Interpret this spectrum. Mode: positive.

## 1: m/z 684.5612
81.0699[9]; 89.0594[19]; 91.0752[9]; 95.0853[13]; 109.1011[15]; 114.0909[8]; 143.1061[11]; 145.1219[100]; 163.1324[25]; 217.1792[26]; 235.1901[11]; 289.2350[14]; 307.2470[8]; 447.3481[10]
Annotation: Ion formula probably C36H78NO10+. (p = 0.51). Retention 11.7 min.
Assigned peaks: m/z 81.0699 C6H9+; m/z 91.0752 C4H11O2+; m/z 95.0853 C7H11+; m/z 109.1011 C8H13+; m/z 143.1061 C8H15O2+; m/z 145.1219 C8H17O2+; m/z 163.1324 C8H19O3+; m/z 217.1792 C12H25O3+; m/z 235.1901 C12H27O4+; m/z 307.2470 C16H35O5+
Possible structures for C36H74O10 [M+NH4]+ (probability): OCCCCOCCCCOCCCCOCCCCOCCCCOCCCCOCCCCOCCCCOCCCCO 21%; not listed 79%
